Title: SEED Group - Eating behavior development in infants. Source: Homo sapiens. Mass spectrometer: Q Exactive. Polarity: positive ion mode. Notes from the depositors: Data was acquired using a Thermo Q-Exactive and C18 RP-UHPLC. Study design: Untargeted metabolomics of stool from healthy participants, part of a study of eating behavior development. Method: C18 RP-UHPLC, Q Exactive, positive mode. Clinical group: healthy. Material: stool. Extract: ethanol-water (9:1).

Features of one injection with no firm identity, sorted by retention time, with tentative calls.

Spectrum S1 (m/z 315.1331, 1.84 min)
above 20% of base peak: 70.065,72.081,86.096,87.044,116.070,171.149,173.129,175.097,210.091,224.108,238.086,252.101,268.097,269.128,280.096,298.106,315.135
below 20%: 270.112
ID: Reads as metal adduct ion. Confidence 0.50.

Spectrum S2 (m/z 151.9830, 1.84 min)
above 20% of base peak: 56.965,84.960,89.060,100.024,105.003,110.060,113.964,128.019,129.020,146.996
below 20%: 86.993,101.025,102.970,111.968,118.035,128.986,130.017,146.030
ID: No annotation.

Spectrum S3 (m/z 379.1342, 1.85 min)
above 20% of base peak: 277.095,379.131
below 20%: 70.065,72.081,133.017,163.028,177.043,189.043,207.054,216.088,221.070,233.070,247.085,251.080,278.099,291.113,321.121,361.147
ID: Fragments with one fitting formula: 72.081 C4H10N+, 70.065 C4H8N+.

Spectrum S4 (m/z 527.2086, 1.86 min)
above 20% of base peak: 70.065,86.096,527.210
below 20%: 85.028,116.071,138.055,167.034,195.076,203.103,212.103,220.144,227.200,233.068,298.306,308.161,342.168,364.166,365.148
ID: Best ion formula, uncertain: C20H35N2O14+. This scan alone may not settle the call. Confidence 0.72.
Annotated peaks: m/z 527.210 C20H35N2O14+ (precursor); m/z 365.148 C18H23NO7+•; m/z 342.168 C17H26O7+•; m/z 308.161 C17H24O5+•; m/z 233.068 C12H11NO4+•; m/z 227.200 C14H27O2+; m/z 203.103 C8H15N2O4+; m/z 195.076 C9H11N2O3+; m/z 167.034 C8H7O4+; m/z 138.055 C7H8NO2+; m/z 116.071 C5H10NO2+; m/z 86.096 C5H12N+; m/z 85.028 C4H5O2+; m/z 70.065 C4H8N+
Structure candidates for C20H34N2O14 [M+H]+, most likely first: CC(=O)NC1C(OC2C(CO)OC(C=O)C2O)OC(CO)C(OC2OC(CO)C(O)C(O)C2N)C1O 0.18; CC(=O)NC1C(OC2C(CO)OC(OC3C(CO)OC(C=O)C3O)C(N)C2O)OC(CO)C(O)C1O 0.11; something else 0.71

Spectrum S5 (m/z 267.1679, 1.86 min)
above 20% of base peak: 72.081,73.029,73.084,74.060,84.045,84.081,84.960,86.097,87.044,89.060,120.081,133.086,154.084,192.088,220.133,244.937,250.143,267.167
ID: Likely formula C12H24N2O3 ([M+Na]+, ion C12H24N2NaO3+). Likely class: Carboxylic acids and derivatives. This ion alone may not settle the call. Confidence 0.89.
Annotated peaks: m/z 267.167 C12H24N2NaO3+ (precursor); m/z 154.084 C6H13NNaO2+ (C6H11NO lost); m/z 120.081 C8H10N+ (C4H14NNaO3 lost); m/z 87.044 C4H7O2+ (C8H17N2NaO lost); m/z 86.097 C5H12N+ (C7H12NNaO3 lost); m/z 84.081 C5H10N+ (C7H14NNaO3 lost); m/z 84.045 C4H6NO+ (C8H18NNaO2 lost); m/z 74.060 C3H8NO+ (C9H16NNaO2 lost); m/z 73.029 C3H5O2+ (C9H19N2NaO lost); m/z 72.081 C4H10N+ (C8H14NNaO3 lost)

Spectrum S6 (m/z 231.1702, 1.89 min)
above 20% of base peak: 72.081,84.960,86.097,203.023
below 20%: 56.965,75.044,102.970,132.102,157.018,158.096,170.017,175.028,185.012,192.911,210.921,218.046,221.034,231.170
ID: Likely formula C11H22N2O3 ([M+H]+, ion C11H23N2O3+). Likely class: Carboxylic acids and derivatives. This scan alone may not settle the call. Confidence 0.92.
Annotated peaks: m/z 231.170 C11H23N2O3+ (precursor); m/z 132.102 C6H14NO2+ (C5H9NO lost); m/z 86.097 C5H12N+ (C6H11NO3 lost); m/z 75.044 C3H7O2+ (C8H16N2O lost); m/z 72.081 C4H10N+ (C7H13NO3 lost)
Structure candidates for C11H22N2O3 [M+H]+, most likely first: Valylleucine, CC(C)CC(NC(=O)C(N)C(C)C)C(=O)O 0.18; ValylIsoleucine, CCC(C)C(NC(=O)C(N)C(C)C)C(=O)O 0.07; 2-(5-aminopentanoylamino)-4-methylpentanoic acid, CC(C)CC(NC(=O)CCCCN)C(=O)O 0.05; something else 0.70

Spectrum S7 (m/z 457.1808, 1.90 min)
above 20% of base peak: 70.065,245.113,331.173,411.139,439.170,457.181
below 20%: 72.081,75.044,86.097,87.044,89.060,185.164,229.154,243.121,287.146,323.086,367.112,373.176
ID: Tentative formulas, best first: C20H29N2O10+ 0.88. Top candidate: [M+H]+ of C20H28N2O10. Under C20H29N2O10+: assigned ions: 439.170 C20H27N2O9+, 411.139 C18H23N2O9+, 367.112 C16H19N2O8+, 287.146 C9H23N2O8+, 245.113 C10H17N2O5+, 229.154 C11H21N2O3+, 185.164 C10H21N2O+, 89.060 C4H9O2+, 87.044 C4H7O2+, 86.097 C5H12N+, 75.044 C3H7O2+, 72.081 C4H10N+, 70.065 C4H8N+. Precursor loses H2O to 439.170, C2H6O to 411.139.

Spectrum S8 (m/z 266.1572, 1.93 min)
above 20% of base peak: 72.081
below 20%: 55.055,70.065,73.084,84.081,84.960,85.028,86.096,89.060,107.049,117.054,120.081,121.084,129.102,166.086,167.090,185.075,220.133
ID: [M+H]+ of C14H20N2O3; a weak lead is Valylphenylalanine, CC(C)C(N)C(=O)NC(Cc1ccccc1)C(=O)O or something close to it. What was isolated is the M+1 isotope of that ion. Confidence 0.55.

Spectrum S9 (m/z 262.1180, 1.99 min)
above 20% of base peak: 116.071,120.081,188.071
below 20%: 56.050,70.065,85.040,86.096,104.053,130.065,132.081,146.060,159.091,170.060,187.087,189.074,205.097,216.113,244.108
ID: [M+H]+ of C13H15N3O3; probably Glycyl-tryptophan, NCC(=O)NC(Cc1c[nH]c2ccccc12)C(=O)O or a near isomer. Likely class: Carboxylic acids and derivatives. Confidence 0.71.
Annotated peaks: m/z 216.113 C12H14N3O+ (CH2O2 lost); m/z 205.097 C11H13N2O2+ (C2H3NO lost); m/z 188.071 C11H10NO2+ (C2H6N2O lost); m/z 146.060 C9H8NO+ (C4H8N2O2 lost); m/z 132.081 C9H10N+ (C4H6N2O3 lost); m/z 120.081 C8H10N+ (C5H6N2O3 lost); m/z 116.071 C5H10NO2+ (C8H6N2O lost); m/z 70.065 C4H8N+ (C9H8N2O3 lost)
Structure candidates for C13H15N3O3 [M+H]+, most likely first: Glycyl-tryptophan, NCC(=O)NC(Cc1c[nH]c2ccccc12)C(=O)O 0.71; something else 0.29

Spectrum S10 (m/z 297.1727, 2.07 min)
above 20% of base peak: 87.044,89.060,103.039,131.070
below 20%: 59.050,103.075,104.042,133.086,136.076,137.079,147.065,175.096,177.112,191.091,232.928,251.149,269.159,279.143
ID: Tentative formulas, best first: C13H29O5S+ 0.17. Fragments with one fitting formula: 136.076 C8H10NO+, 103.075 C5H11O2+, 89.060 C4H9O2+, 87.044 C4H7O2+, 59.050 C3H7O+. Often a marker: 89.060 (polyethylene glycol unit); isomers are possible.

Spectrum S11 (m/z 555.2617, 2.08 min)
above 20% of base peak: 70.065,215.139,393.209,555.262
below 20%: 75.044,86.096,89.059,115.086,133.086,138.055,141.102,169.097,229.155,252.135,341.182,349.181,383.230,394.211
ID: Tentative formulas, best first: C20H39N6O12+ 0.09. Precursor loses C6H10O5 to 393.209. Fragments with one fitting formula: 169.097 C8H13N2O2+, 141.102 C7H13N2O+, 138.055 C7H8NO2+, 115.086 C5H11N2O+, 75.044 C3H7O2+, 70.065 C4H8N+. Often a marker: 70.065 (proline immonium); isomers are possible.

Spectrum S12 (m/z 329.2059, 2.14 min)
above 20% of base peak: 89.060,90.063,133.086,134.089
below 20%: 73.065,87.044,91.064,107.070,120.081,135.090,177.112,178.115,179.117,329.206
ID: Fragments with one fitting formula: 89.060 C4H9O2+. Often a marker: 89.060 (polyethylene glycol unit); isomers are possible.

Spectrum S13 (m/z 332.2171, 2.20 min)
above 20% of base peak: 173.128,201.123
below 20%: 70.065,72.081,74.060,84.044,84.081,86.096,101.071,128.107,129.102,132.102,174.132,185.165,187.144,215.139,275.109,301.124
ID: Likely formula C15H29N3O5 ([M+H]+, ion C15H30N3O5+). Confidence 0.97.
Annotated peaks: m/z 201.123 C9H17N2O3+ (C6H13NO2 lost); m/z 187.144 C9H19N2O2+ (C6H11NO3 lost); m/z 173.128 C8H17N2O2+ (C7H13NO3 lost); m/z 129.102 C6H13N2O+; m/z 128.107 C7H14NO+; m/z 101.071 C4H9N2O+; m/z 86.096 C5H12N+; m/z 74.060 C3H8NO+; m/z 72.081 C4H10N+; m/z 70.065 C4H8N+
Structure candidates for C15H29N3O5 [M+H]+, most likely first: Thr-Val-Leu, CC(C)CC(NC(=O)C(NC(=O)C(N)C(C)O)C(C)C)C(=O)O 0.20; Thr-Val-Ile, CCC(C)C(NC(=O)C(NC(=O)C(N)C(C)O)C(C)C)C(=O)O 0.14; something else 0.66

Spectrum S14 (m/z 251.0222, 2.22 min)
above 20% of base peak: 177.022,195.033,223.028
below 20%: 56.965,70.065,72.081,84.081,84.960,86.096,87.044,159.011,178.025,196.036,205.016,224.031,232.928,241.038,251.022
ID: Reads as calcium adduct ion (CaC10H11O5+). Confidence 0.95.

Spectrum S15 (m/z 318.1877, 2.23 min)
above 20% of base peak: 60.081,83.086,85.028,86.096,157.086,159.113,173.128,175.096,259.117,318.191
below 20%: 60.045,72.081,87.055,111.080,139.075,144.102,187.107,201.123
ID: Likely formula C15H27NO6 ([M+H]+, ion C15H28NO6+). Confidence 0.75.
Annotated peaks: m/z 318.191 C15H28NO6+ (precursor); m/z 259.117 C12H19O6+ (C3H9N lost); m/z 175.096 C8H15O4+ (C7H13NO2 lost); m/z 157.086 C8H13O3+ (C7H15NO3 lost); m/z 144.102 C7H14NO2+ (C8H14O4 lost); m/z 139.075 C8H11O2+ (C7H17NO4 lost); m/z 111.080 C7H11O+; m/z 86.096 C5H12N+; m/z 85.028 C4H5O2+; m/z 83.086 C6H11+; m/z 72.081 C4H10N+; m/z 60.081 C3H10N+; m/z 60.045 C2H6NO+

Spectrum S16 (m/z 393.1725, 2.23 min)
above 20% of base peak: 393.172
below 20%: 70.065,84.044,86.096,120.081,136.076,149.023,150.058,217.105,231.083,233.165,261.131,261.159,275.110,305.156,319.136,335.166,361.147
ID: Precursor loses CH4O to 361.147, C5H8O4 to 261.131. Fragments with one fitting formula: 136.076 C8H10NO+, 120.081 C8H10N+, 86.096 C5H12N+, 84.044 C4H6NO+, 70.065 C4H8N+. Often a marker: 120.081 (phenylalanine immonium), 86.096 (leucine or isoleucine immonium), 70.065 (proline immonium); isomers are possible.

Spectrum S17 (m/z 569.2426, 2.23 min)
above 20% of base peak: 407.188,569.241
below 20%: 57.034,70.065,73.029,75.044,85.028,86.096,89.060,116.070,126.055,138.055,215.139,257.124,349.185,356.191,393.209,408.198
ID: Fragments with one fitting formula: 138.055 C7H8NO2+, 126.055 C6H8NO2+, 116.070 C5H10NO2+, 89.060 C4H9O2+, 86.096 C5H12N+, 85.028 C4H5O2+, 75.044 C3H7O2+, 73.029 C3H5O2+, 70.065 C4H8N+, 57.034 C3H5O+. Often a marker: 89.060 (polyethylene glycol unit), 70.065 (proline immonium); isomers are possible.

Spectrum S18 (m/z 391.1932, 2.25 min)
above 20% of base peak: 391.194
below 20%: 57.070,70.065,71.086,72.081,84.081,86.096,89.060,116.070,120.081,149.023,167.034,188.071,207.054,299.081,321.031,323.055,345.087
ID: Fragments with one fitting formula: 120.081 C8H10N+, 116.070 C5H10NO2+, 89.060 C4H9O2+, 86.096 C5H12N+, 84.081 C5H10N+, 72.081 C4H10N+, 71.086 C5H11+, 70.065 C4H8N+, 57.070 C4H9+. Often a marker: 86.096 (leucine or isoleucine immonium), 70.065 (proline immonium); isomers are possible.

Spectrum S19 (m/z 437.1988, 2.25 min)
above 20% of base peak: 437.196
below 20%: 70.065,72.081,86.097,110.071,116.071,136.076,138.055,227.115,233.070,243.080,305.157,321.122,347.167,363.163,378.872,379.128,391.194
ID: Precursor loses CH2O2 to 391.194, C5H8O4 to 305.157. Fragments with one fitting formula: 138.055 C7H8NO2+, 136.076 C8H10NO+, 116.071 C5H10NO2+, 110.071 C5H8N3+, 86.097 C5H12N+, 72.081 C4H10N+, 70.065 C4H8N+. Often a marker: 136.076 (tyrosine immonium), 110.071 (histidine immonium), 86.097 (leucine or isoleucine immonium); isomers are possible.

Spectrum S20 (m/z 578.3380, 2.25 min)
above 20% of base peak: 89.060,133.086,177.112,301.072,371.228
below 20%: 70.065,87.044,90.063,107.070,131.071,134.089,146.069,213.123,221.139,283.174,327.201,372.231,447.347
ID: Best ion formula, uncertain: C28H45N6O7+. What was isolated is the M+1 isotope of that ion. Confidence 0.60.

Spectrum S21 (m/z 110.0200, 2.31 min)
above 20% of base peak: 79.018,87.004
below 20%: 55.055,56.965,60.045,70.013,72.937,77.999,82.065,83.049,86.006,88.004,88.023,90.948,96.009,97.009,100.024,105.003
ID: Reads as magnesium adduct ion (MgC2H4N3O+). This scan alone may not settle the call. Confidence 0.89.

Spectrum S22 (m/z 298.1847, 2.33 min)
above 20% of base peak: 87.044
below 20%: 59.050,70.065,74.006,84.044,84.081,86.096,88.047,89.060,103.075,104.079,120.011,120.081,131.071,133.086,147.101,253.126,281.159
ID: Likely formula C12H24O7 ([M+NH4]+, ion C12H28NO7+). Confidence 0.84.
Annotated peaks: m/z 103.075 C5H11O2+ (C7H17NO5 lost); m/z 89.060 C4H9O2+; m/z 87.044 C4H7O2+; m/z 59.050 C3H7O+
Structure candidates for C12H24O7 [M+NH4]+, most likely first: COCCOCCOCCOCCOCC(=O)OC 0.12; COCCOCCOCCOCC(=O)OCCOC (in silico) 0.09; something else 0.79

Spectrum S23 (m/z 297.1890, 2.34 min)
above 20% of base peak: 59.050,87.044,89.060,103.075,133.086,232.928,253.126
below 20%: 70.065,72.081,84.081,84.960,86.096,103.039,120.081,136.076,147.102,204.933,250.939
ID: Fragments with one fitting formula: 147.102 C7H15O3+, 103.075 C5H11O2+, 89.060 C4H9O2+, 87.044 C4H7O2+, 86.096 C5H12N+, 84.081 C5H10N+, 72.081 C4H10N+, 70.065 C4H8N+, 59.050 C3H7O+. Often a marker: 89.060 (polyethylene glycol unit); isomers are possible.

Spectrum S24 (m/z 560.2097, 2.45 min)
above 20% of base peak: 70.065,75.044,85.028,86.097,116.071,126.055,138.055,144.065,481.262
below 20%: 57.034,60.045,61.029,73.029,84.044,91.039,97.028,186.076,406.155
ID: Tentative formulas, best first: C21H39NO14P+ 0.45. Fragments with one fitting formula: 144.065 C6H10NO3+, 138.055 C7H8NO2+, 126.055 C6H8NO2+, 116.071 C5H10NO2+, 97.028 C5H5O2+, 91.039 C3H7O3+, 86.097 C5H12N+, 85.028 C4H5O2+, 84.044 C4H6NO+, 75.044 C3H7O2+, 73.029 C3H5O2+, 70.065 C4H8N+, 61.029 C2H5O2+, 60.045 C2H6NO+, 57.034 C3H5O+. Often a marker: 86.097 (leucine or isoleucine immonium), 84.044 (glutamate or glutamine fragment), 70.065 (proline immonium); isomers are possible.

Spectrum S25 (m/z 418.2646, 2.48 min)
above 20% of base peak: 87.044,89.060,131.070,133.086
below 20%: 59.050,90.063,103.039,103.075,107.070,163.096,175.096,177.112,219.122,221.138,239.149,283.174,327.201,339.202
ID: Likely formula C17H36O10 ([M+NH4]+, ion C17H40NO10+). Confidence 0.81.
Annotated peaks: m/z 327.201 C14H31O8+ (C3H9NO2 lost); m/z 283.174 C12H27O7+ (C5H13NO3 lost); m/z 177.112 C8H17O4+; m/z 175.096 C8H15O4+; m/z 131.070 C6H11O3+; m/z 103.075 C5H11O2+; m/z 103.039 C4H7O3+; m/z 89.060 C4H9O2+; m/z 87.044 C4H7O2+; m/z 59.050 C3H7O+
